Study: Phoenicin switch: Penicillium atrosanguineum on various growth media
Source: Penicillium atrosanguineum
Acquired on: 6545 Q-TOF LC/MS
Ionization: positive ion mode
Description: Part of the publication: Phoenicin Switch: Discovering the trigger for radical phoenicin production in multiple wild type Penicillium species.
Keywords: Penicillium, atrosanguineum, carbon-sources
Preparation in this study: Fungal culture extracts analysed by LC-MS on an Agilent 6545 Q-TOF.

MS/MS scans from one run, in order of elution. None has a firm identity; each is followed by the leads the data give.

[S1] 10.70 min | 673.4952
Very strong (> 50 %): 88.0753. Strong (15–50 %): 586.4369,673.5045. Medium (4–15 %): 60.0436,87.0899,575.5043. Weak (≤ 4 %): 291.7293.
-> Fragments with one fitting formula: 88.0753 C4H10NO+, 60.0436 C2H6NO+. No confident formula. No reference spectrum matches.

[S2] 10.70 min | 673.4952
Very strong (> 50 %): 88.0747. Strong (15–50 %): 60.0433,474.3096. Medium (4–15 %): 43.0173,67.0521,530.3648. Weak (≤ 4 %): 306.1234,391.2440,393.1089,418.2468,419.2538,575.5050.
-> Fragments with one fitting formula: 88.0747 C4H10NO+, 60.0433 C2H6NO+, 43.0173 C2H3O+. No confident formula. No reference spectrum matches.

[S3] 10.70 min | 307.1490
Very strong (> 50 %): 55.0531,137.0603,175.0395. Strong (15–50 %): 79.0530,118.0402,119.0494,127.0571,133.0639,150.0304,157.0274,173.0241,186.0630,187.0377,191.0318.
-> Fragments with one fitting formula: 137.0603 C8H9O2+, 55.0531 C4H7+. No confident formula. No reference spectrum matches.

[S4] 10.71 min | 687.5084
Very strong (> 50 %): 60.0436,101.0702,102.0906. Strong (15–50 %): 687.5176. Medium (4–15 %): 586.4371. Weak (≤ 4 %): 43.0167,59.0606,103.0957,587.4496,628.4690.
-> Fragments with one fitting formula: 101.0702 C4H9N2O+, 60.0436 C2H6NO+. No confident formula. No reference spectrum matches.

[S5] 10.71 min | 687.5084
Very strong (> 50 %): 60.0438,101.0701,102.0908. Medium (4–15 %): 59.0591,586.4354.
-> Fragments with one fitting formula: 101.0701 C4H9N2O+, 60.0438 C2H6NO+. No confident formula. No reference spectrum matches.

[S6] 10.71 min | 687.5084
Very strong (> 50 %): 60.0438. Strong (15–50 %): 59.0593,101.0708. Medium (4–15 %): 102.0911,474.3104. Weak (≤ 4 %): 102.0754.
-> Fragments with one fitting formula: 101.0708 C4H9N2O+, 60.0438 C2H6NO+, 59.0593 C2H7N2+. Tentative formulas, best first: C44H67N2O4+, score 0.08. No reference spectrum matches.

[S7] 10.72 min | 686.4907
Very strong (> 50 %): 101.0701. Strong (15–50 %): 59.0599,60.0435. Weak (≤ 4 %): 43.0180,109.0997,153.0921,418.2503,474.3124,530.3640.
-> Fragments with one fitting formula: 101.0701 C4H9N2O+, 60.0435 C2H6NO+, 59.0599 C2H7N2+. No confident formula. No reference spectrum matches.

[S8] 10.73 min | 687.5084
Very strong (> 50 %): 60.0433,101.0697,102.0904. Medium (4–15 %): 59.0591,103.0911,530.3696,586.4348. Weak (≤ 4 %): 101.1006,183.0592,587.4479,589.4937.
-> Fragments with one fitting formula: 101.0697 C4H9N2O+, 60.0433 C2H6NO+. No confident formula. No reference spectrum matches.

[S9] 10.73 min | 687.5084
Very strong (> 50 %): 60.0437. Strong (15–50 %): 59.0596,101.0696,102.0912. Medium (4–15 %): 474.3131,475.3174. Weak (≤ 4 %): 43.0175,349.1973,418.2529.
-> Fragments with one fitting formula: 60.0437 C2H6NO+, 59.0596 C2H7N2+. No confident formula. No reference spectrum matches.

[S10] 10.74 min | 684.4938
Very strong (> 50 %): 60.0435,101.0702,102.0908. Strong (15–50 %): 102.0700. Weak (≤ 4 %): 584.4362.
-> Fragments with one fitting formula: 101.0702 C4H9N2O+, 60.0435 C2H6NO+. No confident formula. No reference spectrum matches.

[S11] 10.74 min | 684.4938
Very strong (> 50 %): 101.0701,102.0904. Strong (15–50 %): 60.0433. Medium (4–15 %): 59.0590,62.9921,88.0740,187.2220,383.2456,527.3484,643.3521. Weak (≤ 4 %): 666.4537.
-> Fragments with one fitting formula: 101.0701 C4H9N2O+, 60.0433 C2H6NO+. No confident formula. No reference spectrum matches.

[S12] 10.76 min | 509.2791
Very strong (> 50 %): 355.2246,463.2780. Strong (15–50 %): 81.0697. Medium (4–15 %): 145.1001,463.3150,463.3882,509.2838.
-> Tentative formulas, best first: C31H42O4P+, score 0.59. If right, neutral C31H41O4P, [M+H]+. Assuming C31H42O4P+: fragments: 145.1001 C11H13+, 81.0697 C6H9+. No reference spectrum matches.

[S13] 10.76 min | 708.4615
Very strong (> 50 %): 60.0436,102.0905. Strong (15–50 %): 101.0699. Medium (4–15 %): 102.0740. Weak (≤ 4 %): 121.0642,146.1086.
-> Fragments with one fitting formula: 101.0699 C4H9N2O+, 60.0436 C2H6NO+. No confident formula. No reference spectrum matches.

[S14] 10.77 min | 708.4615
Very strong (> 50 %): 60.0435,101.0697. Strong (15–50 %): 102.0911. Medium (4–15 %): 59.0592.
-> Fragments with one fitting formula: 101.0697 C4H9N2O+, 60.0435 C2H6NO+, 59.0592 C2H7N2+. No confident formula. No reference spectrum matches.

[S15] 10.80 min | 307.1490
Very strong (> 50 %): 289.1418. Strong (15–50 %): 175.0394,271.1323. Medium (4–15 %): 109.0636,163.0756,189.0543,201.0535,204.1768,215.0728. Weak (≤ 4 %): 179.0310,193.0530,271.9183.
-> No confident formula. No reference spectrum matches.
